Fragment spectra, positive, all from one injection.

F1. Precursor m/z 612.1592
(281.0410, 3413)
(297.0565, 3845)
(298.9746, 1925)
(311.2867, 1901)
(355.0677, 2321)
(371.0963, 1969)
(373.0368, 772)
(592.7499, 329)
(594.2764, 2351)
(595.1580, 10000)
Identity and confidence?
Likely siloxane background ion. This scan alone may not settle the call. Confidence 0.93. Retention time: 46.1 min.

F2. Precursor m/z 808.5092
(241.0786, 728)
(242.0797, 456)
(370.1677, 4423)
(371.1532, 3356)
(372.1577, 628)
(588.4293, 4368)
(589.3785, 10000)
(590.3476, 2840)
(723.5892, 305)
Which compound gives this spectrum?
Ion formula probably C48H69N3NaO6+. The selected precursor is its M+2 isotope peak. Confidence 0.69. Retention time: 46.0 min.

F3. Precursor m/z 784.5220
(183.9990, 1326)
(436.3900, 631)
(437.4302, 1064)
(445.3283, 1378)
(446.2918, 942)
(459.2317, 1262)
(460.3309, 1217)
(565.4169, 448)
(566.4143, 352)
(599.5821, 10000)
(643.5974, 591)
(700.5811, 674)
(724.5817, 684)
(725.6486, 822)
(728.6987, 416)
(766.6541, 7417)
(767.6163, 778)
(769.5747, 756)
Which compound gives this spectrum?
Ion formula probably C48H70N3O6+. Another ion of the same compound would help confirm this. Some main peaks are unassigned, so the spectrum may be mixed. Retention time: 45.9 min.

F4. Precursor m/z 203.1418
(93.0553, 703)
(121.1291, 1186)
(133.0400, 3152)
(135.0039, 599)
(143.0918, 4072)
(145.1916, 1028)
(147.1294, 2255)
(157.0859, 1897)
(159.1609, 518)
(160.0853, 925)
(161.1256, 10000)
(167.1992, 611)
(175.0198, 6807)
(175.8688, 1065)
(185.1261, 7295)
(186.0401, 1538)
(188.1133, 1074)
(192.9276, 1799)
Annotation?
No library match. No formula scored well. Retention time: 46.0 min.

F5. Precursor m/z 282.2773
(95.0850, 803) "C7H11+"
(97.1007, 1220) "C7H13+"
(100.0752, 530) "C5H10NO+"
(109.1008, 699) "C8H13+"
(111.1164, 944) "C8H15+"
(114.0910, 1010) "C6H12NO+"
(121.1009, 673) "C9H13+"
(125.0957, 472) "C8H13O+"
(128.1067, 854) "C7H14NO+"
(135.1165, 1058) "C10H15+"
(142.1224, 668) "C8H16NO+"
(149.1322, 1021) "C11H17+"
(156.1380, 493) "C9H18NO+"
(163.1478, 660)
(177.1633, 497)
(247.2414, 3557) "C18H31+ (loss of H2O + NH3)"
(265.2521, 3240) "C18H33O+ (loss of NH3)"
(282.2783, 10000) "C18H36NO+ (precursor)"
Best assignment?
A weak lead: FA 18:1 amide, C18H35NO, [M+H]+. Confidence 0.61. Retention time: 45.4 min.

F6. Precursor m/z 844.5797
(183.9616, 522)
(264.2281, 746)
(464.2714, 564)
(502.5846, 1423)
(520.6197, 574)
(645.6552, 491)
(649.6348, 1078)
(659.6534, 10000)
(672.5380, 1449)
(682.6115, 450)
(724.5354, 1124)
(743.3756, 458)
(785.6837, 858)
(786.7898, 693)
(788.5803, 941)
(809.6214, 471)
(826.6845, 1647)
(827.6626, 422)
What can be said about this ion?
Ion formula probably C49H83NO8P+. Retention time: 45.9 min.

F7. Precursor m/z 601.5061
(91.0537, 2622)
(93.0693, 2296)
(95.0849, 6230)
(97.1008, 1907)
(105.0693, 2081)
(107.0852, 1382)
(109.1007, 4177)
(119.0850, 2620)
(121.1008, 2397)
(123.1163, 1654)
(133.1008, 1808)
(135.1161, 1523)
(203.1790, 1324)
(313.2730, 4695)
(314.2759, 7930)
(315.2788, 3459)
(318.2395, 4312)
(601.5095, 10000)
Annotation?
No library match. No formula scored well. Small ions: 135.1161 C10H15+, 133.1008 C10H13+, 123.1163 C9H15+, 121.1008 C9H13+, 119.0850 C9H11+, 109.1007 C8H13+, 107.0852 C8H11+, 105.0693 C8H9+, 97.1008 C7H13+, 95.0849 C7H11+, 93.0693 C7H9+, 91.0537 C7H7+. Possible markers: 91.0537 (benzyl or tropylium). Retention time: 45.4 min.

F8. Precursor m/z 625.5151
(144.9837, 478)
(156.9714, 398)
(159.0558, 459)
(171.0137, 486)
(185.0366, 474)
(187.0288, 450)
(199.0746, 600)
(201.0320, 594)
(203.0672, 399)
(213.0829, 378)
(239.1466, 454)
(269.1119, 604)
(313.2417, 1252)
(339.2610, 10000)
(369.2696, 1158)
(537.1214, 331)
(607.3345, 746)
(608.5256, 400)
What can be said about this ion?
Ion formula probably C41H69O4+. This scan alone may not settle the call. Some main peaks are unassigned, so the spectrum may be mixed. Retention time: 44.8 min.

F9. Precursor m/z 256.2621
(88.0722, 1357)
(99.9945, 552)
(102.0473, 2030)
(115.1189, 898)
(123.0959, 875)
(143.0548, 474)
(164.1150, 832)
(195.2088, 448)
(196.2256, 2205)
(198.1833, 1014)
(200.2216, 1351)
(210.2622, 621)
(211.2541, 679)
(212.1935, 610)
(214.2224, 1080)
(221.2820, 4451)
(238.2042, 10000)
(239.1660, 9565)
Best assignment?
Ion formula probably C16H34NO+. Some main peaks are unassigned, so the spectrum may be mixed. Retention time: 45.2 min.

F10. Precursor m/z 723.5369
(146.9814, 1422) "C2H5NaO4P+"
(500.4812, 326)
(540.4728, 10000) "C34H63NNaO2+"
(664.4650, 2625) "C36H68NNaO6P+ (loss of C3H9N)"
Annotation?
A weak lead: SM 34:2;O2, C39H77N2O6P, [M+Na]+. Confidence 0.54. Retention time: 46.1 min.

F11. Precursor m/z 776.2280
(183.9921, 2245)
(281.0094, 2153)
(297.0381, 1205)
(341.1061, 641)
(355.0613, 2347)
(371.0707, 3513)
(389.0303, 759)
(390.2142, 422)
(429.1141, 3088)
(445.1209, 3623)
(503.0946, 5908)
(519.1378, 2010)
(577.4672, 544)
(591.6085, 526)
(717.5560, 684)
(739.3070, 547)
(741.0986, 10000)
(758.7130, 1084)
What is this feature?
Likely siloxane background ion. This scan alone may not settle the call. Confidence 0.93. Retention time: 46.1 min.

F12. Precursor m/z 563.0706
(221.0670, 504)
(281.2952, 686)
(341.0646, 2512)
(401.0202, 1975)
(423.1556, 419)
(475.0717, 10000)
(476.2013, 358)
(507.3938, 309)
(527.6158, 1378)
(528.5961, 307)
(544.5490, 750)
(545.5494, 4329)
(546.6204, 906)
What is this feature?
Likely siloxane background ion. This scan alone may not settle the call. Confidence 0.93. Retention time: 45.2 min.

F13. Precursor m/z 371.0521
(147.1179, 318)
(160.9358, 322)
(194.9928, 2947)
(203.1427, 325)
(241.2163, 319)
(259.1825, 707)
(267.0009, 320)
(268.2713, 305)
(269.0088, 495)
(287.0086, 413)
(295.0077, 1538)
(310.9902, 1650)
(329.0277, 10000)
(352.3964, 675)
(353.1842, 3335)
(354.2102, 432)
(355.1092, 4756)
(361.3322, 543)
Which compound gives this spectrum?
Likely metal adduct ion. This scan alone may not settle the call. Confidence 0.76. Retention time: 46.2 min.

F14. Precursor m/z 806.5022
(241.1169, 784) "C11H17N2O4+"
(370.1992, 5311)
(588.4091, 10000) "C32H57N2NaO6+•"
(589.3932, 480)
Annotation?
Likely formula C48H69N3O6 ([M+Na]+, ion C48H69N3NaO6+). Class: Benzene and substituted derivatives. This scan alone may not settle the call. Confidence 0.75. Retention time: 45.8 min.
Candidates for C48H69N3O6 [M+Na]+, with the chance of each: Irganox 3114, CC(C)(C)c1cc(Cn2c(=O)n(Cc3cc(C(C)(C)C)c(O)c(C(C)(C)C)c3)c(=O)n(Cc3cc(C(C)(C)C)c(O)c(C(C)(C)C)c3)c2=O)cc(C(C)(C)C)c1O (0.30); none of these (0.70)

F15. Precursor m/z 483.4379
(95.0853, 3582) "C7H11+"
(97.1009, 9268) "C7H13+"
(109.1005, 6010) "C8H13+"
(111.1163, 10000) "C8H15+"
(123.1156, 4114) "C9H15+"
(125.1322, 4736) "C9H17+"
(151.1461, 3510)
(172.9560, 3357)
(254.2596, 3276)
(297.3560, 2950)
(356.3860, 3234)
(365.3760, 4718) "C25H49O+"
(375.3594, 9341)
(393.3730, 8712) "C26H49O2+ (loss of C4H10O2)"
(427.7625, 3393)
(465.3615, 4041)
What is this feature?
Ion formula probably C30H59O4+. This scan alone may not settle the call. Confidence 0.83. Retention time: 45.0 min.
Candidates for C30H58O4 [M+H]+, with the chance of each: CCCCCCCCCCC(O)C1CCC(C2CCC(C(O)CCCCCCCCCC)O2)O1 (0.12); CCCCCCCCCCCCCCC(O)C1CCC(C2CCC(C(O)CCCCCC)O2)O1 (0.08); CCCCCCCCCCCCC(O)C1CCC(C2CCC(C(O)CCCCCCCC)O2)O1 (0.07); Equisetolic acid, O=C(O)CCCCCCCCCCCCCCCCCCCCCCCCCCCCC(=O)O (0.03); none of these (0.70)

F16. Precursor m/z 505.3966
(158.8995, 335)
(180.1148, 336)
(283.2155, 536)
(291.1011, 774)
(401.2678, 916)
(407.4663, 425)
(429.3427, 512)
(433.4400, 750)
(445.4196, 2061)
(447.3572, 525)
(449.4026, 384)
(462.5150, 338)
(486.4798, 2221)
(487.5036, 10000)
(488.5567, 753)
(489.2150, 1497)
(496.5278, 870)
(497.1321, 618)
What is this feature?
Likely siloxane background ion. This scan alone may not settle the call. Confidence 0.93. Retention time: 46.1 min.

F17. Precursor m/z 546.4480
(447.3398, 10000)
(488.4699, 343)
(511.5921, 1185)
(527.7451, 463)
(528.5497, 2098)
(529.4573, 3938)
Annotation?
Ion formula probably C34H60NO4+. Some main peaks are unassigned, so the spectrum may be mixed. Retention time: 45.8 min.

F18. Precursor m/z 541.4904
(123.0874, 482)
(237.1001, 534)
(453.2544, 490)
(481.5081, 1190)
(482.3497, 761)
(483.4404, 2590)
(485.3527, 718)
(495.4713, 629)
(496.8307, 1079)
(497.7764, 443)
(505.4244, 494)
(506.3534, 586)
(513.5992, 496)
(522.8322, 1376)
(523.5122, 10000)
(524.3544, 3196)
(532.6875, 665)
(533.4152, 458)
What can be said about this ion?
Ion formula probably C32H65N2O4+. This scan alone may not settle the call. Retention time: 45.1 min.

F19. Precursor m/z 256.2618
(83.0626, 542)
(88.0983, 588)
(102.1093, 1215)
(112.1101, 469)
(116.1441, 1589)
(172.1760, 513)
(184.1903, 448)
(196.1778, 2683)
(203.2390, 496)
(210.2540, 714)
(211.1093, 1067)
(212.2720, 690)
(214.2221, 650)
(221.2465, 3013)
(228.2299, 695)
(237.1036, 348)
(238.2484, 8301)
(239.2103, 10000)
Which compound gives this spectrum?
Ion formula probably C16H34NO+. Some main peaks are unassigned, so the spectrum may be mixed. Retention time: 46.5 min.

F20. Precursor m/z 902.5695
(286.8788, 6484)
(455.4407, 8439)
(456.2934, 7071) "C24H42NO7+"
(469.3137, 10000) "C26H45O7+"
(470.3665, 8689)
(625.6500, 2376)
(639.5444, 1028) "C39H76O4P+"
(642.6986, 962)
(717.8215, 1942)
(723.6982, 1266)
(815.6539, 858)
(817.5186, 2946) "C43H78O12P+ (loss of C4H7NO)"
(843.5695, 3222) "C46H84O11P+ (loss of CHNO2)"
(844.4651, 2813)
(861.3456, 967)
(884.2565, 969)
(885.0974, 2718)
(885.8926, 2477)
Annotation?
Ion formula probably C47H85NO13P+. Confidence 0.56. Retention time: 45.9 min.

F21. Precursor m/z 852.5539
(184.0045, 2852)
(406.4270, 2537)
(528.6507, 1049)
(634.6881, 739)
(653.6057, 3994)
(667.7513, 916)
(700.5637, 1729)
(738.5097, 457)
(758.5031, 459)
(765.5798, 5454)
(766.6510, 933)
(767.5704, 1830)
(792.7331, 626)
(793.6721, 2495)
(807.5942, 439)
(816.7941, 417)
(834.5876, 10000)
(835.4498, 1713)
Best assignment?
Ion formula probably C43H83NO13P+. Retention time: 45.6 min.

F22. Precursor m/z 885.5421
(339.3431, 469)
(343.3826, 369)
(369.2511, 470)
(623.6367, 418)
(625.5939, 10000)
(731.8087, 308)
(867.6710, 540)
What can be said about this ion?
Ion formula probably C47H82O13P+. This scan alone may not settle the call. Retention time: 45.4 min.

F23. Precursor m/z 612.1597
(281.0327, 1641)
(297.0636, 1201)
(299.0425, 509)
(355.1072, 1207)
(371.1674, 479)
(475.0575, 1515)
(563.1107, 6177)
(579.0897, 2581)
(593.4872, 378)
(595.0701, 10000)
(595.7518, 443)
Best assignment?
Likely siloxane background ion. This scan alone may not settle the call. Confidence 0.93. Retention time: 45.1 min.

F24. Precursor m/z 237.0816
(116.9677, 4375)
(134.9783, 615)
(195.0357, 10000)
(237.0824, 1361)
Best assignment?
Reads as calcium adduct ion (CaC8H21O3S+). Confidence 0.93. Retention time: 46.4 min.

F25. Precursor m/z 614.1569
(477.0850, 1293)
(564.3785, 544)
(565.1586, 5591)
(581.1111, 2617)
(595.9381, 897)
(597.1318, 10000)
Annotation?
Likely siloxane background ion. This scan alone may not settle the call. Confidence 0.93. Retention time: 45.7 min.

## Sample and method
Organism or sample type: Homo sapiens
Mass spectrometer: LTQ Orbitrap Velos
Run details: material: Calu-3 2B4 cells; time: 7 hours; method: lipidomics, positive mode; treatment: mock infection
Dataset: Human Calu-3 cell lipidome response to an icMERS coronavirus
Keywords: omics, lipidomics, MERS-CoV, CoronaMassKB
